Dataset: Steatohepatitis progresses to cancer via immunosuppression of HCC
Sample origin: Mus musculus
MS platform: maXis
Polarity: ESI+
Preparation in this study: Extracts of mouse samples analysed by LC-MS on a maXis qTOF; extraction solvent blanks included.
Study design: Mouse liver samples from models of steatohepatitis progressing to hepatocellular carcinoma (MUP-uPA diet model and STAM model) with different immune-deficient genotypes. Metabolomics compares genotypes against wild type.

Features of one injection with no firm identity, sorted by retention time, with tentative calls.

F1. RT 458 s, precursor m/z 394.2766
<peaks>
'81.0694' '23' [C6H9+]
'95.0851' '42' [C7H11+]
'97.1004' '14' [C7H13+]
'109.1001' '28' [C8H13+]
'116.0705' '12' [C5H10NO2+]
'120.0827' '14'
'121.0990' '11'
'122.0276' '100' [C3H8NO2S+]
'123.1155' '32'
'124.1182' '17'
'135.1162' '19' [C10H15+]
'147.1139' '17'
'149.1342' '37'
'150.1351' '12'
'161.1341' '14'
'163.1479' '20' [C12H19+]
'189.1703' '15'
'217.2001' '18'
'273.2548' '24'
'274.2612' '14'
'366.2719' '12'
'392.2455' '11'
</peaks>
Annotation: C23H40NO2S+; most likely C23H39NO2S as [M+H]+. No structure assigned. Class: Prenol lipids. A better scan would help confirm this. (p = 0.92).
Ranked candidates for C23H39NO2S [M+H]+: S-geranylgeranyl-cysteine, CC(C)=CCCC(C)=CCCC(C)=CCCC(C)=CCSCC(N)C(=O)O 0.09; CC(C)=CCCC(C)=CCCC(C)=CCCC(C)=CCNC(CS)C(=O)O 0.05; something else 0.86

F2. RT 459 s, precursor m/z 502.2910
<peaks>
'81.0694' '3' [C6H9+]
'95.0832' '3'
'120.9672' '6'
'184.0741' '4'
'195.0061' '8'
'339.2881' '8'
'340.2936' '7'
'341.2793' '3'
'361.2790' '7'
'363.2894' '6'
'379.2790' '3'
'441.2410' '9'
'459.2476' '50' [C21H41NaO7P+ (loss of C2H5N)]
'460.2415' '7' [C20H40NNaO7P+ (loss of C3H6)]
'475.2043' '8'
'486.2948' '3'
'499.2784' '7'
'499.3503' '7'
'499.7929' '5'
'500.2787' '3'
'500.3878' '3'
'502.2902' '100' [C23H46NNaO7P+ precursor]
</peaks>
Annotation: Ion formula C23H46NNaO7P+; adduct and structure open. Class: Glycerophospholipids. A better scan would help confirm this. (p = 0.96)

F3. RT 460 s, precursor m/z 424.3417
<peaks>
'81.0699' '1' [C6H9+]
'83.0859' '1' [C6H11+]
'85.0281' '14' [C4H5O2+]
'95.0853' '1' [C7H11+]
'97.1024' '1'
'109.0983' '1'
'123.1182' '1'
'137.1303' '1'
'144.1042' '2'
'145.1035' '1'
'147.1153' '1'
'161.1360' '1'
'227.1257' '1'
'246.2291' '1'
'259.2444' '1'
'267.1682' '1'
'269.1758' '1' [C15H25O4+]
'283.1877' '1'
'422.2390' '1'
'422.3262' '1'
'424.3420' '100' [C25H46NO4+ precursor]
</peaks>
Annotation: Ion formula C25H46NO4+; adduct and structure open. A better scan would help confirm this. (p = 0.96)

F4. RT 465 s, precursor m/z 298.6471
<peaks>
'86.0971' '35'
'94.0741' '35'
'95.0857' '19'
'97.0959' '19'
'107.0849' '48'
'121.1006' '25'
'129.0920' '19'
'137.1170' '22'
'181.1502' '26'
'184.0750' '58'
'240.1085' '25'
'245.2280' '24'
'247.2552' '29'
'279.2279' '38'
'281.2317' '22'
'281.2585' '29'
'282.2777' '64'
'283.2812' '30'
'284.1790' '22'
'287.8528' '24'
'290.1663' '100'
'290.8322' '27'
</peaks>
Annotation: Low-mass fragments fit 95.0857 C7H11+, 86.0971 C5H12N+. No confident formula. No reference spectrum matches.

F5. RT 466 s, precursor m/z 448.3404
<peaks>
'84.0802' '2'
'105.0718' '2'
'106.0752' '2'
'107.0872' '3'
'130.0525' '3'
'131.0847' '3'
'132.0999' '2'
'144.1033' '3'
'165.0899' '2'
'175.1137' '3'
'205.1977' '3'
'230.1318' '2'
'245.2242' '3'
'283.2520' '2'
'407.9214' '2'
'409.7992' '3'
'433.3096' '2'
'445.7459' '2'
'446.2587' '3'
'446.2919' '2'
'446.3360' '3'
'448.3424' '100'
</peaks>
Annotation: Ion formula C27H46NO4+; adduct and structure open. A better scan would help confirm this.

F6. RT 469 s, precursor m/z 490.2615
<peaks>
'79.0549' '10' [C6H7+]
'81.0701' '10' [C6H9+]
'91.0546' '12' [C7H7+]
'105.0703' '9' [C8H9+]
'107.0839' '11'
'117.0691' '13' [C9H9+]
'122.0282' '54'
'124.0216' '11' [C6H6NS+]
'129.0691' '15' [C10H9+]
'130.0511' '22'
'133.0985' '9'
'141.0748' '10'
'159.1167' '11' [C12H15+]
'161.0942' '8'
'163.1503' '9'
'164.0378' '100' [C5H10NO3S+]
'179.1073' '9' [C11H15O2+]
'184.0741' '11' [C9H12O4+•]
'267.2098' '9' [C20H27+]
'273.2025' '8'
'487.3813' '19'
'488.3888' '14'
</peaks>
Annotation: Ion formula probably C27H40NO5S+. (p = 0.58).
Ranked candidates for C27H36O5S [M+NH4]+: CCCCCC=CCC=CC=CC=CC(Sc1ccc(C(=O)O)cc1)C(O)CCCC(=O)O 0.11; something else 0.89

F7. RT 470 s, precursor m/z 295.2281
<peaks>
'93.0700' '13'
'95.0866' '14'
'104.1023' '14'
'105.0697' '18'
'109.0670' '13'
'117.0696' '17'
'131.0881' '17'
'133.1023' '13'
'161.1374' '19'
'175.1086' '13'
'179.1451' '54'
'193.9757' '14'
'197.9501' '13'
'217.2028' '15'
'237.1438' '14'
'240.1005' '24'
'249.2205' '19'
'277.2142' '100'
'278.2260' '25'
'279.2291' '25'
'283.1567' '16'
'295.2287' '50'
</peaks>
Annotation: Ion formula probably C18H31O3+. Some main peaks are unassigned, so the spectrum may be mixed.

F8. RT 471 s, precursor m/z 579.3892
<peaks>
'135.1190' '8'
'141.0186' '22' [C6H5O4+]
'147.1170' '15' [C11H15+]
'175.1527' '8'
'187.1521' '7'
'207.2162' '7'
'213.1621' '7'
'241.1965' '8' [C18H25+]
'255.2109' '9' [C19H27+]
'271.2066' '6' [C19H27O+]
'273.2576' '7' [C20H33+]
'311.2456' '7'
'367.3398' '47'
'368.3389' '20'
'370.3529' '7'
'385.3475' '100' [C27H45O+]
'386.3526' '22'
'403.2797' '7'
'576.3615' '7'
'577.3712' '13'
'577.8318' '7'
'579.3885' '10' [C33H55O8+ precursor]
</peaks>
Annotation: C33H55O8+; most likely C33H54O8 as [M+H]+. No structure assigned. Class: Steroids and steroid derivatives. (p = 0.72)

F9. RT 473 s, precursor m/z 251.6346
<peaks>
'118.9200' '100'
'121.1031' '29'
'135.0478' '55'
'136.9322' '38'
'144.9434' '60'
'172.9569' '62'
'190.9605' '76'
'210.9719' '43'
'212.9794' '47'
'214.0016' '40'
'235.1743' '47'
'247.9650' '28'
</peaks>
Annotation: Likely inorganic or metal-containing ion. A better scan would help confirm this. (p = 0.76)

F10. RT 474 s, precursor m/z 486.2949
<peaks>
'84.0820' '7'
'122.0319' '13'
'130.0498' '10' [C5H8NO3+]
'149.1337' '7'
'161.1336' '8' [C12H17+]
'164.0376' '11'
'173.1260' '7'
'176.9928' '25' [C3H7NaO5P+]
'223.1757' '5'
'313.2753' '57' [C19H37O3+]
'314.2803' '17'
'343.2397' '7' [C19H36O3P+]
'425.2427' '9' [C21H39NaO5P+ (loss of C2H7NO)]
'443.2532' '78' [C21H41NaO6P+ (loss of C2H5N)]
'444.2585' '9'
'445.2659' '8' [C21H43NaO6P+ (loss of C2H3N)]
'449.2640' '6'
'483.2948' '6'
'483.3591' '7'
'484.3725' '5'
'484.4115' '7'
'486.2955' '100' [C23H46NNaO6P+ precursor]
</peaks>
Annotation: A weak lead: LPE O-18:2, C23H46NO6P, [M+Na]+. (p = 0.58)

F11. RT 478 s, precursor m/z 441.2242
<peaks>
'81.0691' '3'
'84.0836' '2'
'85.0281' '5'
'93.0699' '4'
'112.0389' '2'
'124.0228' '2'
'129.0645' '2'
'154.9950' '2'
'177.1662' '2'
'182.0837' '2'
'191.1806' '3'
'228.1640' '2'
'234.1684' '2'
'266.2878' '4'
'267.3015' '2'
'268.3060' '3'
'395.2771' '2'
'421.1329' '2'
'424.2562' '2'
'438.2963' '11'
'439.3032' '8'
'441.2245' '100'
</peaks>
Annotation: Ion formula probably C24H34NaO6+. A better scan would help confirm this.

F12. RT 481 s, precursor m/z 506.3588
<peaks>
'83.0729' '4'
'86.0970' '9' [C5H12N+]
'87.0994' '4'
'104.1062' '49' [C5H14NO+]
'124.9979' '24'
'184.0731' '62' [C5H15NO4P+]
'185.0743' '5'
'237.0905' '3'
'240.0988' '10' [C8H19NO5P+]
'281.1296' '3'
'327.2913' '3'
'339.2899' '4' [C21H39O3+]
'353.7120' '3'
'365.3054' '17' [C23H41O3+]
'366.3068' '5'
'445.2612' '3'
'488.3109' '10'
'492.3467' '4' [C25H51NO6P+ (loss of CH2)]
'503.3298' '5'
'504.2936' '4'
'504.3314' '7'
'506.3574' '100' [C26H53NO6P+ precursor]
</peaks>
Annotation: Likely the lipid LPC O-18:2 (C26H52NO6P, [M+H]+). (p = 0.87)

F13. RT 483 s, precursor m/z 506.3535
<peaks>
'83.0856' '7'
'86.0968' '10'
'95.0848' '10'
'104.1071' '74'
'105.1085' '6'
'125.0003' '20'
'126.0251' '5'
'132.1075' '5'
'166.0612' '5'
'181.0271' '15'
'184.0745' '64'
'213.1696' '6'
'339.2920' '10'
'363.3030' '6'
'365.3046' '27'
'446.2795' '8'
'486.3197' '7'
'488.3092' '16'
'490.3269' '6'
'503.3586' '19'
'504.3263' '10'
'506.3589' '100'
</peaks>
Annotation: Low-mass fragments fit 104.1071 C5H14NO+, 86.0968 C5H12N+, 83.0856 C6H11+. No confident formula. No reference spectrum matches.

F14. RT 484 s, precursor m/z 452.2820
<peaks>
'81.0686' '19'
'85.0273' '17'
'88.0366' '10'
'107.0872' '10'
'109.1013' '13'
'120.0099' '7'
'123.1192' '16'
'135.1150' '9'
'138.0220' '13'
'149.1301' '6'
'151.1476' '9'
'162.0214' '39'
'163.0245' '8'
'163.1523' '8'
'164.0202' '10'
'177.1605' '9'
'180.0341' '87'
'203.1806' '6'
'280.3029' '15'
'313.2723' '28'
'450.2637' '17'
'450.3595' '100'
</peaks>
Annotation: Ion formula probably C25H42NO4S+. A better scan would help confirm this.

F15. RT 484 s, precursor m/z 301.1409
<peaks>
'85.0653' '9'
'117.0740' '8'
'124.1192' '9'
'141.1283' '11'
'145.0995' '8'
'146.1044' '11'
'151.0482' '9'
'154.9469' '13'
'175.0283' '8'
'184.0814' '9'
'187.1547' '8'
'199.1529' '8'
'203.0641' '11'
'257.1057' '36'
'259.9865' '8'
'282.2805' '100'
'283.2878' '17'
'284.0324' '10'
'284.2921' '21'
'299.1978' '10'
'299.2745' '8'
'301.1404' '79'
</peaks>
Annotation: Ion formula probably C16H22NaO4+. A better scan would help confirm this. Some main peaks are unassigned, so the spectrum may be mixed.

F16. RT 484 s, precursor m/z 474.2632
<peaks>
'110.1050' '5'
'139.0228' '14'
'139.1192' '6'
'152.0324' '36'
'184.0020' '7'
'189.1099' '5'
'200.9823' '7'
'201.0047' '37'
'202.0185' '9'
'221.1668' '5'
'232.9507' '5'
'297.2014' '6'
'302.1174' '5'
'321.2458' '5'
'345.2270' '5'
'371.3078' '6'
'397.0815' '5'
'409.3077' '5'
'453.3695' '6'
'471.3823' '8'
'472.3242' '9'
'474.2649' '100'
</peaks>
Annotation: Ion formula probably C25H41NNaO4S+. A better scan would help confirm this.

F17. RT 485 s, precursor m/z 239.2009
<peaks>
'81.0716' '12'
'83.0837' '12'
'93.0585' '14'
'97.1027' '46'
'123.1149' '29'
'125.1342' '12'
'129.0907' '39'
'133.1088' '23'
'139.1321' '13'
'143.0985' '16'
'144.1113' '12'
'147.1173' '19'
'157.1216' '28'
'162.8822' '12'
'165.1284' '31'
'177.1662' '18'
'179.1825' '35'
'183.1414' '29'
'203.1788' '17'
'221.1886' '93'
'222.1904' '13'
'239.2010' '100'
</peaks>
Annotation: Ion formula C15H27O2+; adduct and structure open.

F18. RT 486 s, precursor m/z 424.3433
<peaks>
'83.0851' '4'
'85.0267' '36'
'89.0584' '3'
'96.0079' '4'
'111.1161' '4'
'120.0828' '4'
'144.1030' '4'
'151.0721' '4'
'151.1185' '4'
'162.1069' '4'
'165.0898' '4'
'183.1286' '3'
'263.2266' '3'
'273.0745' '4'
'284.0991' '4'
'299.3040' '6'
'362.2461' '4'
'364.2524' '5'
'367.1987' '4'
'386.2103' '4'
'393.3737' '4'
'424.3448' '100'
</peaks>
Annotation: Ion formula probably C25H46NO4+.

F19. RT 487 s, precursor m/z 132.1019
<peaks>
'86.0962' '100' [C5H12N+ (loss of CH2O2)]
'90.0594' '3'
'109.0169' '8'
'110.0156' '7'
'115.9601' '5'
'120.0147' '7'
'132.1019' '92' [C6H14NO2+ precursor]
</peaks>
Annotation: Tentatively Leucine, CC(C)CC(N)C(=O)O or a related isomer (C6H13NO2, [M+H]+). Class: Carboxylic acids and derivatives. (p = 0.64).
Ranked candidates for C6H13NO2 [M+H]+: Leucine, CC(C)CC(N)C(=O)O 0.64; Isoleucine, CCC(C)C(N)C(=O)O 0.05; something else 0.31

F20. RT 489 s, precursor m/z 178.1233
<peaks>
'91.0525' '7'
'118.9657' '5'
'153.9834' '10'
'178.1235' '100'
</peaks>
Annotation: Ion formula probably C11H16NO+. A better scan would help confirm this.

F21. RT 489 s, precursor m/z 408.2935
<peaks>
'81.0694' '77' [C6H9+]
'95.0855' '37' [C7H11+]
'107.0844' '31' [C8H11+]
'109.1015' '26' [C8H13+]
'119.0163' '21' [C4H7O2S+]
'121.1007' '56' [C9H13+]
'123.1187' '16'
'135.1151' '19'
'136.0419' '100' [C4H10NO2S+]
'137.1320' '30' [C10H17+]
'138.1402' '14'
'148.0458' '18'
'149.1344' '29'
'163.1477' '21' [C12H19+]
'189.1589' '19'
'203.1859' '16'
'273.2592' '30'
'287.0894' '14'
'391.2698' '28'
'406.2686' '18'
'406.3449' '16'
'408.2935' '79' [C24H42NO2S+ precursor]
</peaks>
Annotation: C24H42NO2S+; most likely C24H41NO2S as [M+H]+. No structure assigned. A better scan would help confirm this. (p = 0.88).
Ranked candidates for C24H41NO2S [M+H]+: COC(=O)C(N)CSCC=C(C)CCC=C(C)CCC=C(C)CCC=C(C)C 0.26; COC(=O)C(CS)NCC=C(C)CCC=C(C)CCC=C(C)CCC=C(C)C 0.04; COC(=O)C(N)CSC(C=C(C)CCC=C(C)C)CC=C(C)CCC=C(C)C 0.03; something else 0.67

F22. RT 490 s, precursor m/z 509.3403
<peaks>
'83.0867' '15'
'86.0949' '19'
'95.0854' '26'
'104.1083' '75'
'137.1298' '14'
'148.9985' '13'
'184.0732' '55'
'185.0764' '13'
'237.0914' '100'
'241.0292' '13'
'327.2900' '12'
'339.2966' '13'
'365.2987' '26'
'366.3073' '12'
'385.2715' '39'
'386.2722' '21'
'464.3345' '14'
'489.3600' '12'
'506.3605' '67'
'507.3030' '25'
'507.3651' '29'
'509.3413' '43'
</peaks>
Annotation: Low-mass fragments fit 95.0854 C7H11+. No confident formula. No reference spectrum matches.
